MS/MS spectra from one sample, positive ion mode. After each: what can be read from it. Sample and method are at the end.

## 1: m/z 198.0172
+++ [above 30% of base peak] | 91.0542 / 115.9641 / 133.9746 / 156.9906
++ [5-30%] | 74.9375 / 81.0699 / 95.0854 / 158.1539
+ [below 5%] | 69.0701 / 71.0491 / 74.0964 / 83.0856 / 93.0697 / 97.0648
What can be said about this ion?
Unassigned. Retention time: 482 s.

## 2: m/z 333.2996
+++ [above 30% of base peak] | 57.0702 [C4H9+] / 71.0856 [C5H11+] / 85.1012 [C6H13+] / 89.0597 / 151.0965 [C6H15O4+]
++ [5-30%] | 59.0495 [C3H7O+] / 69.0700 [C5H9+] / 83.0855 [C6H11+] / 91.0543 [C7H7+] / 99.1168 [C7H15+] / 107.0704 [C4H11O3+] / 130.0864 / 133.0860
+ [below 5%] | 95.0853 [C7H11+]
What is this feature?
[M+H]+ of C19H40O4; a weak lead is 2-[2-(2-tridecoxyethoxy)ethoxy]ethanol, CCCCCCCCCCCCCOCCOCCOCCO or something close to it. Class: Organooxygen compounds. (p = 0.55). Retention time: 468 s.
Possible structures for C19H40O4 [M+H]+ (probability): 2-[2-(2-tridecoxyethoxy)ethoxy]ethanol, CCCCCCCCCCCCCOCCOCCOCCO, p=0.55; 2-[2-[2-(11-methyldodecoxy)ethoxy]ethoxy]ethanol, CC(C)CCCCCCCCCCOCCOCCOCCO, p=0.06; other, p=0.39

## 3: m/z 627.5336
+++ [above 30% of base peak] | 57.0702 [C4H9+] / 67.0543 [C5H7+] / 71.0856 [C5H11+] / 81.0699 [C6H9+] / 85.1012 [C6H13+] / 89.0597 / 91.0542 [C7H7+] / 95.0855 [C7H11+] / 105.0699 [C8H9+] / 109.1012 [C8H13+] / 119.0855 [C9H11+] / 133.0860 / 341.3048 [C21H41O3+] / 627.5339 [C41H71O4+ (precursor)]
Identity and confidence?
Tentative composition C41H71O4+. (p = 0.51). Retention time: 475 s.

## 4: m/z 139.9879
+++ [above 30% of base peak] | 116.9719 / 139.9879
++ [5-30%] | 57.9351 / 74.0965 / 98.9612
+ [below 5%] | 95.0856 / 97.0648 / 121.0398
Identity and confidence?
Likely inorganic or metal-containing ion. A better scan would help confirm this. (p = 0.78). Retention time: 475 s.

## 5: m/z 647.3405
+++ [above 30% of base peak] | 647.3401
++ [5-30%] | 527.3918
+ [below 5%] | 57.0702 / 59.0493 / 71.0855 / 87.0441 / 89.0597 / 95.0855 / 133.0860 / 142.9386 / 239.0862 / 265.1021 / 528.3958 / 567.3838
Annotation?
By mass alone: 133.0860 C6H13O3+, 89.0597 C4H9O2+, 71.0855 C5H11+, 59.0493 C3H7O+. Retention time: 471 s.

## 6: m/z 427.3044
+++ [above 30% of base peak] | 57.0702 [C4H9+] / 95.0855 [C7H11+] / 101.0598 [C5H9O2+] / 111.0440 [C6H7O2+] / 129.0546 [C6H9O3+] / 167.1042 / 315.1201 / 427.3043 [C24H43O6+ (precursor)]
++ [5-30%] | 71.0856 [C5H11+] / 81.0699 [C6H9+] / 109.1012 [C8H13+] / 147.0651 [C6H11O4+] / 189.0158 / 301.1406
Which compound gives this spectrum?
Tentative composition C24H43O6+. Retention time: 473 s.

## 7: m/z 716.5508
+++ [above 30% of base peak] | 89.0597 [C4H9O2+] / 133.0859 [C6H13O3+]
++ [5-30%] | 57.0702 [C4H9+] / 71.0856 [C5H11+] / 73.0648 [C4H9O+] / 85.1012 [C6H13+] / 87.0441 [C4H7O2+] / 117.0910 [C6H13O2+] / 130.0863 / 177.1121 [C8H17O4+] / 285.2787 [C18H37O2+] / 716.5570 [C36H78NO12+ (precursor)]
+ [below 5%] | 97.1012 [C7H13+] / 221.1383 [C10H21O5+]
Identity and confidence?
[M+NH4]+ of C36H74O12; a weak lead is CCCCCCCCCCCCCCOCCOCCOCCOCCOCCOCCOCCOCCOCCOCCOCCO or something close to it. Class: Organooxygen compounds. (p = 0.55). Retention time: 478 s.
Possible structures for C36H74O12 [M+NH4]+ (probability): CCCCCCCCCCCCCCOCCOCCOCCOCCOCCOCCOCCOCCOCCOCCOCCO, p=0.55; other, p=0.45

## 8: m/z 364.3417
+++ [above 30% of base peak] | 89.0597 / 151.0964 [C6H15O4+]
++ [5-30%] | 57.0702 [C4H9+] / 71.0855 [C5H11+] / 73.0284 [C3H5O2+] / 85.1012 [C6H13+] / 107.0702 [C4H11O3+] / 133.0859
+ [below 5%] | 90.0632 / 109.1010 / 130.0862 / 152.0996 / 319.2843 [C18H39O4+]
Best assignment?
[M+NH4]+ of C20H42O4; probably 2-[2-(2-tetradecoxyethoxy)ethoxy]ethanol, CCCCCCCCCCCCCCOCCOCCOCCO or a near isomer. Class: Organooxygen compounds. (p = 0.71). Retention time: 482 s.
Possible structures for C20H42O4 [M+NH4]+ (probability): 2-[2-(2-tetradecoxyethoxy)ethoxy]ethanol, CCCCCCCCCCCCCCOCCOCCOCCO, p=0.71; other, p=0.29

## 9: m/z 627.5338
+++ [above 30% of base peak] | 57.0702 [C4H9+] / 67.0543 [C5H7+] / 71.0856 [C5H11+] / 81.0699 [C6H9+] / 85.1011 [C6H13+] / 91.0542 [C7H7+] / 95.0855 [C7H11+] / 119.0855 [C9H11+] / 341.3047 [C21H41O3+] / 627.5337 [C41H71O4+ (precursor)]
++ [5-30%] | 79.0542 [C6H7+] / 93.0699 [C7H9+] / 105.0698 [C8H9+] / 109.1012 [C8H13+]
What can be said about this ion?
Tentative composition C41H71O4+. (p = 0.51). Retention time: 464 s.

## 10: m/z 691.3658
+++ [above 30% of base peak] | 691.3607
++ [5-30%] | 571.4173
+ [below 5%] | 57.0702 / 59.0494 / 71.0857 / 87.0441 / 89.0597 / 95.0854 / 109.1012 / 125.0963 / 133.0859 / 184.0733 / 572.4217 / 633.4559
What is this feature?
By mass alone: 133.0859 C6H13O3+, 125.0963 C8H13O+, 109.1012 C8H13+, 95.0854 C7H11+, 89.0597 C4H9O2+, 87.0441 C4H7O2+, 71.0857 C5H11+, 59.0494 C3H7O+, 57.0702 C4H9+. Retention time: 475 s.

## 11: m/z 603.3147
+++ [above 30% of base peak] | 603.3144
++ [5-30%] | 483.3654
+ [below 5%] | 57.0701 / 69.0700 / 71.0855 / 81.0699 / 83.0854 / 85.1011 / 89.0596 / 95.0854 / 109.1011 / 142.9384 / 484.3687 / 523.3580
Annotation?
Neutral losses: SO3 to 523.3580. By mass alone: 109.1011 C8H13+, 95.0854 C7H11+, 89.0596 C4H9O2+, 85.1011 C6H13+, 83.0854 C6H11+, 81.0699 C6H9+, 71.0855 C5H11+, 69.0700 C5H9+, 57.0701 C4H9+. Retention time: 463 s.

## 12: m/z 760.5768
+++ [above 30% of base peak] | 71.0856 [C5H11+] / 89.0597 [C4H9O2+] / 133.0859 [C6H13O3+]
++ [5-30%] | 57.0702 [C4H9+] / 73.0648 [C4H9O+] / 85.1012 [C6H13+] / 87.0440 [C4H7O2+] / 117.0910 [C6H13O2+] / 130.0863 / 177.1121 [C8H17O4+] / 184.0734 / 285.2786 [C18H37O2+]
+ [below 5%] | 59.0494 [C3H7O+] / 760.5766 [C38H82NO13+ (precursor)]
Which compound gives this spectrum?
[M+NH4]+ of C38H78O13; a weak lead is CCCCCCCCCCCCCCOCCOCCOCCOCCOCCOCCOCCOCCOCCOCCOCCOCCO or something close to it. Class: Organooxygen compounds. (p = 0.52). Retention time: 478 s.
Possible structures for C38H78O13 [M+NH4]+ (probability): CCCCCCCCCCCCCCOCCOCCOCCOCCOCCOCCOCCOCCOCCOCCOCCOCCO, p=0.52; other, p=0.48

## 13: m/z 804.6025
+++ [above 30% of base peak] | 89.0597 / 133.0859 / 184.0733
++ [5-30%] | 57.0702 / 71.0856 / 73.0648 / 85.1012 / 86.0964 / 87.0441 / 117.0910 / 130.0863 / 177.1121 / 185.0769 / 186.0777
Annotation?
By mass alone: 133.0859 C6H13O3+, 130.0863 C6H12NO2+, 117.0910 C6H13O2+, 89.0597 C4H9O2+, 87.0441 C4H7O2+, 86.0964 C5H12N+, 85.1012 C6H13+, 73.0648 C4H9O+, 71.0856 C5H11+, 57.0702 C4H9+. Retention time: 477 s.

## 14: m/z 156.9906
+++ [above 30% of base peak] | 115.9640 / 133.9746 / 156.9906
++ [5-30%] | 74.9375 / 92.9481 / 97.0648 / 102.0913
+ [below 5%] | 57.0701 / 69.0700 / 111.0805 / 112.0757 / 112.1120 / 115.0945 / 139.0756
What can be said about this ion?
Likely inorganic or metal-containing ion. (p = 0.80). Retention time: 481 s.

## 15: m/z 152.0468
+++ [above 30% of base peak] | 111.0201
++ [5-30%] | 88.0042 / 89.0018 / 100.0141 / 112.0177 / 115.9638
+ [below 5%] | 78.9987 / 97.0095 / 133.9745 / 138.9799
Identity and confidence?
Tentative formulas, best first: C9H7NNa+ (38% of fragment height). Retention time: 478 s.

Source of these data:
Mass spectrometer: Q Exactive
Run type: pooled QC
Method: C18 positive ESI Q Exactive Plus
Study: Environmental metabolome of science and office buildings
Tags: built environment
